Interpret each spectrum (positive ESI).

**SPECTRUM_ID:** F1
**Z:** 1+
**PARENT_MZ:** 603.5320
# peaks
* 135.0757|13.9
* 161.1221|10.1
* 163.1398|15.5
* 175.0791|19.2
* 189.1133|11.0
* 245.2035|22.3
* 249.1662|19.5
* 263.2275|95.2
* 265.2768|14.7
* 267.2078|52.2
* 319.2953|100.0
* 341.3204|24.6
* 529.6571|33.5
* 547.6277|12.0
Ion formula probably C39H71O4+. Much of the strong signal is not assigned to this ion. It comes off at 51.2 min.

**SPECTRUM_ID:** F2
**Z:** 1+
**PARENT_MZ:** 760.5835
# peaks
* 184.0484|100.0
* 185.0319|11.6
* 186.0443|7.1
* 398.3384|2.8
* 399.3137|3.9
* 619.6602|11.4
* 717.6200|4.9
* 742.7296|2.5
Probably PC 34:1, C42H82NO8P, as [M+H]+. Confidence 0.71. It comes off at 51.2 min.
Peak formulas, by exact mass: m/z 185.0319 C7H7NO5+•

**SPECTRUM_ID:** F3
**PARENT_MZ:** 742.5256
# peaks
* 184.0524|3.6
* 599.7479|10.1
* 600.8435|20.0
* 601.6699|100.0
Ion formula probably C41H75NO8P+. What was isolated is the M+2 isotope of that ion. It comes off at 51.6 min.

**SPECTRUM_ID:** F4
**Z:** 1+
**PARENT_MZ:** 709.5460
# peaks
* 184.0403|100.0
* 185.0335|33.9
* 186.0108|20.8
Ion formula probably C37H78N2O8P+. Confidence 0.55. It comes off at 51.6 min.

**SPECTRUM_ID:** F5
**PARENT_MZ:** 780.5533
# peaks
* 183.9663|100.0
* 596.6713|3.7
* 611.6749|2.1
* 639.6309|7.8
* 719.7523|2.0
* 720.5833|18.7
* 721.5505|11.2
Ion formula probably C44H79NO8P+. Much of the strong signal is not assigned to this ion. It comes off at 51.9 min.

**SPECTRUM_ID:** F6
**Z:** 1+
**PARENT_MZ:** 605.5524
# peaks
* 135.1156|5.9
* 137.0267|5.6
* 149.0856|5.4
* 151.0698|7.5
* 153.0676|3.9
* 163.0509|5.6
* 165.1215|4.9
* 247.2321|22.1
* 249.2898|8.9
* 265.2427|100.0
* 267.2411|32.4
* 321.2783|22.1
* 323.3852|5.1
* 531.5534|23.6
The ion is C39H73O4+. A better scan would help confirm this. Much of the strong signal is not assigned to this ion. It comes off at 52.0 min.

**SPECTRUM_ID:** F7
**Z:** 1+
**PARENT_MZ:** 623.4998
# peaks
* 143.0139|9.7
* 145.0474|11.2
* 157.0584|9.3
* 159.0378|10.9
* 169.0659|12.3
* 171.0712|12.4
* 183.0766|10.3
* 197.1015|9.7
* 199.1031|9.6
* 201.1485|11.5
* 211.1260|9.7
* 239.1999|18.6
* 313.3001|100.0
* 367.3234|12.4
The ion is C41H67O4+. A better scan would help confirm this. Much of the strong signal is not assigned to this ion. It comes off at 52.7 min.

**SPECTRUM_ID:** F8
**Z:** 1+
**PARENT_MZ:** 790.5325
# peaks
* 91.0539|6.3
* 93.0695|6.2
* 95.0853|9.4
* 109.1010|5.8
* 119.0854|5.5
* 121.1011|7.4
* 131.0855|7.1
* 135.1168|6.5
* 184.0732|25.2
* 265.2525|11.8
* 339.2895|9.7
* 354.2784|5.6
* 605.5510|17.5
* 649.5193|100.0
Ion formula probably C45H77NO8P+. A better scan would help confirm this. Confidence 0.69. It comes off at 53.2 min.
Peak formulas, by exact mass: m/z 649.5193 C43H69O4+ loss of C2H8NO4P | m/z 605.5510 C39H73O4+ loss of C6H4NO4P | m/z 354.2784 C24H36NO+ | m/z 339.2895 C21H39O3+ | m/z 265.2525 C18H33O+ | m/z 184.0732 C5H15NO4P+ | m/z 135.1168 C10H15+ | m/z 131.0855 C10H11+ | m/z 121.1011 C9H13+ | m/z 119.0854 C9H11+ | m/z 109.1010 C8H13+ | m/z 95.0853 C7H11+ | m/z 93.0695 C7H9+ | m/z 91.0539 C7H7+

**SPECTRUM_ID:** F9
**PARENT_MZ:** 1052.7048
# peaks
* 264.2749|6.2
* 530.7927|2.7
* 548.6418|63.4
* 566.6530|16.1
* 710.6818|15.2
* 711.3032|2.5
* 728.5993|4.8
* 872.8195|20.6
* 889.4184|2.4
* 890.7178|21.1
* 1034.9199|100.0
Ion formula probably C54H102NO18+. Much of the strong signal is not assigned to this ion. It comes off at 53.3 min.

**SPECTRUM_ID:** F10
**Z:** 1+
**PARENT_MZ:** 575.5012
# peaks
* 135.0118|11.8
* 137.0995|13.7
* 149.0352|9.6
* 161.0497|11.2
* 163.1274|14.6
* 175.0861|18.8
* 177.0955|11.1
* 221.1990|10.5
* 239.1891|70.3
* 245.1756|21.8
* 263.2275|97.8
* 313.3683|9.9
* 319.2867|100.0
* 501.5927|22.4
The ion is C37H67O4+. A better scan would help confirm this. Much of the strong signal is not assigned to this ion. It comes off at 53.6 min.

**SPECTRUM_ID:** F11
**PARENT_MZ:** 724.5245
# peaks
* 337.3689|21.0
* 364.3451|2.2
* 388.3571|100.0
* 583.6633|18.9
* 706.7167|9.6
Tentative formulas, best first: C41H75NO7P+ (score 0.30, explains 58%). It comes off at 53.7 min.

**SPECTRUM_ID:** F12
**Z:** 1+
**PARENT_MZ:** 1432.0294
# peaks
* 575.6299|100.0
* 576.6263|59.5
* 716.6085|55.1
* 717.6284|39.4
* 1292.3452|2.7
The ion is C78H149N2O16P2+. This ion alone may not settle the call. Much of the strong signal is not assigned to this ion. It comes off at 53.8 min.

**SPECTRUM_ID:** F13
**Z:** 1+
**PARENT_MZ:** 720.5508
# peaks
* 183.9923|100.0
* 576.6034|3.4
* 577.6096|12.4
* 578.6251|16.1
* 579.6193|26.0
[M+NH4]+ of C39H75O8P; probably 1-palmitoyl-2-oleoyl-glycero-3-phosphoethanol, CCCCCCCCC=CCCCCCCCC(=O)OC(COC(=O)CCCCCCCCCCCCCCC)COP(=O)(O)OCC or a near isomer. Class: Glycerophospholipids. Confidence 0.81. It comes off at 53.9 min.
Ranked candidates for C39H75O8P [M+NH4]+: 1-palmitoyl-2-oleoyl-glycero-3-phosphoethanol, CCCCCCCCC=CCCCCCCCC(=O)OC(COC(=O)CCCCCCCCCCCCCCC)COP(=O)(O)OCC 0.33 | something else 0.67
Peak formulas, by exact mass: m/z 183.9923 C7H5O4P+•

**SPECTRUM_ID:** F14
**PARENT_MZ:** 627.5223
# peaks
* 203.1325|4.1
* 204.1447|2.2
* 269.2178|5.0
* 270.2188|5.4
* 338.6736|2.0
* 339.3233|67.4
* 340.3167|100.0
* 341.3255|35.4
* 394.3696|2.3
Ion formula probably C41H69O4+. What was isolated is the M+2 isotope of that ion. It comes off at 54.0 min.

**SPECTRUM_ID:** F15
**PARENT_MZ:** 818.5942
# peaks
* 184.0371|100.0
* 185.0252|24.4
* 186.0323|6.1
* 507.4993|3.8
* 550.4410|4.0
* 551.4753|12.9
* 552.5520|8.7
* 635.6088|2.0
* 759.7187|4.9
Tentatively the lipid PC 40:6 (C48H84NO8P, [M+H-H2O]+). What was isolated is the M+2 isotope of that ion. Confidence 0.64. It comes off at 54.2 min.

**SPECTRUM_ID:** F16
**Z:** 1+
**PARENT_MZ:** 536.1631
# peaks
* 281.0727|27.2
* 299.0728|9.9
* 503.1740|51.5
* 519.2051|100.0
Reads as siloxane background ion. A better scan would help confirm this. Confidence 0.93. It comes off at 55.2 min.

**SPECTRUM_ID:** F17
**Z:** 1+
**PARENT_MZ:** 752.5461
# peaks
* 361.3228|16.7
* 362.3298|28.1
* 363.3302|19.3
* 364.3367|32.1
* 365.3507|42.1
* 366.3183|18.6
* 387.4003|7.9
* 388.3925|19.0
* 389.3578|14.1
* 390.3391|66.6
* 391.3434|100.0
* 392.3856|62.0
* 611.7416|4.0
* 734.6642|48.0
Ion formula probably C43H77NO7P+. What was isolated is the M+2 isotope of that ion. It comes off at 55.6 min.

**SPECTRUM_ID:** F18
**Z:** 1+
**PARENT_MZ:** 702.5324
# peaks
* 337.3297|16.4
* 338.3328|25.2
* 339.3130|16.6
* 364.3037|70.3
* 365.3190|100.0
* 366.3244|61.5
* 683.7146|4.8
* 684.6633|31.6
Ion formula probably C39H75NO7P+. What was isolated is the M+2 isotope of that ion. It comes off at 55.7 min.

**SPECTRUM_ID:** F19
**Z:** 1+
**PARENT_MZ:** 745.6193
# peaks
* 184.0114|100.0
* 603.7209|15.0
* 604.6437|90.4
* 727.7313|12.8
Ion formula probably C42H86N2O6P+. It comes off at 56.4 min.

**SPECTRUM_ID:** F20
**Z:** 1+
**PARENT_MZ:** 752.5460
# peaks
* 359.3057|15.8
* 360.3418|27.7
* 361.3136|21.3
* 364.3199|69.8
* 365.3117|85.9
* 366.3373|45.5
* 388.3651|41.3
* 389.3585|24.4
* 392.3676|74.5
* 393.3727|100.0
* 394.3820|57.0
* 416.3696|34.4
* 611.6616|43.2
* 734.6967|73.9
Ion formula probably C43H77NO7P+. What was isolated is the M+2 isotope of that ion. It comes off at 56.7 min.

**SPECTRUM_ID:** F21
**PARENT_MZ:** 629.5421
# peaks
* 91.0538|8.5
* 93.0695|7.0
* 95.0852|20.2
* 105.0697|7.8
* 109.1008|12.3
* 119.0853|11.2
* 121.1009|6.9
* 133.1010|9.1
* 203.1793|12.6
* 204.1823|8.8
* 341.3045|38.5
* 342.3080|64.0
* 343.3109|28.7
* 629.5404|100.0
Low-mass fragments fit 133.1010 C10H13+, 121.1009 C9H13+, 119.0853 C9H11+, 109.1008 C8H13+, 105.0697 C8H9+, 95.0852 C7H11+, 93.0695 C7H9+, 91.0538 C7H7+. It comes off at 56.8 min.

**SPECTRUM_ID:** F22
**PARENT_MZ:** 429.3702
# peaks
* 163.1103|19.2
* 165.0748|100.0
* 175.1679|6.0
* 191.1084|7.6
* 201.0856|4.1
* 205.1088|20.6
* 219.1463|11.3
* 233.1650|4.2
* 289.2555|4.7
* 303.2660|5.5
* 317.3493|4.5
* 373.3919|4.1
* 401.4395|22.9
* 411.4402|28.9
The ion is C29H49O2+. A better scan would help confirm this. Much of the strong signal is not assigned to this ion. It comes off at 56.8 min.

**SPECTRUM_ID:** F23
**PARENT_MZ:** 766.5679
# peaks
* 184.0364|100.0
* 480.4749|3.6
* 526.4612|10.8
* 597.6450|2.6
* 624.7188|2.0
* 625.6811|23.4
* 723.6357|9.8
Ion formula probably C44H81NO7P+. Confidence 0.86. It comes off at 57.0 min.
Peak formulas, by exact mass: m/z 526.4612 C35H60NO2+ | m/z 184.0364 C4H11NO5P+

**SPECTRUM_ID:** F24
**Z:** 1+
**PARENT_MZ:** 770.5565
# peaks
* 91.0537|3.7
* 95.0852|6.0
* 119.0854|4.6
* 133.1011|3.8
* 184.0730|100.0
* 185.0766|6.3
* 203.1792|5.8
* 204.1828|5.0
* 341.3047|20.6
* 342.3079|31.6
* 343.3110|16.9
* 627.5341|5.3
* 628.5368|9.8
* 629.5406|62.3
Losses from the precursor: C2H8NO4P to 629.5406. Low-mass fragments fit 95.0852 C7H11+. It comes off at 57.0 min.

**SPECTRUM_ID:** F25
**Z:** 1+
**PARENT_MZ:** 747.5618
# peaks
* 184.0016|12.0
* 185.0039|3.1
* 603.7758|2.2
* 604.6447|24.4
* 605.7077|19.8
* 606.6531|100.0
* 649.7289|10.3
Ion formula probably C40H80N2O8P+. Much of the strong signal is not assigned to this ion. It comes off at 57.2 min.

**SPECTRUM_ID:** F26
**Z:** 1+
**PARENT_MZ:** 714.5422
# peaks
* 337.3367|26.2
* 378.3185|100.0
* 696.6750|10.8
The ion is C40H77NO7P+. A better scan would help confirm this. It comes off at 57.3 min.

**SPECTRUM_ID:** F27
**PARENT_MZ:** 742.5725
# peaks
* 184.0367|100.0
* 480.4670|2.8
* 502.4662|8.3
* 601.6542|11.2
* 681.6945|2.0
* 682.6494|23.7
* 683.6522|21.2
Ion C42H81NO7P+, likely [M+H]+ of C42H80NO7P; structure open. Confidence 0.72. It comes off at 57.6 min.
Peak formulas, by exact mass: m/z 184.0367 C4H11NO5P+

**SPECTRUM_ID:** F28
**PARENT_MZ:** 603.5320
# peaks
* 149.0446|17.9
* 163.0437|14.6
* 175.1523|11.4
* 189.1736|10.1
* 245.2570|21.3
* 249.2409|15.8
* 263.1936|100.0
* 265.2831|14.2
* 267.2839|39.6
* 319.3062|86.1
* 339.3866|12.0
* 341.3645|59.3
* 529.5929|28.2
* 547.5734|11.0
Ion formula probably C39H71O4+. Much of the strong signal is not assigned to this ion. It comes off at 57.6 min.

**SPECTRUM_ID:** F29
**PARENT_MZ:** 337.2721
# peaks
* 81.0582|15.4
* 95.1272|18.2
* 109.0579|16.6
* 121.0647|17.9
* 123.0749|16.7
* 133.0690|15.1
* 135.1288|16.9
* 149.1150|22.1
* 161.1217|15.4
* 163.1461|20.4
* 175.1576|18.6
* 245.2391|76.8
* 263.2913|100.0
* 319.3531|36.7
Ion formula probably C21H37O3+. A better scan would help confirm this. Much of the strong signal is not assigned to this ion. It comes off at 59.0 min.

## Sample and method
Species: Papio anubis
Instrument: LTQ Orbitrap Velos (Thermo Scientific)
Material: fetal cardiac tissue
Dataset: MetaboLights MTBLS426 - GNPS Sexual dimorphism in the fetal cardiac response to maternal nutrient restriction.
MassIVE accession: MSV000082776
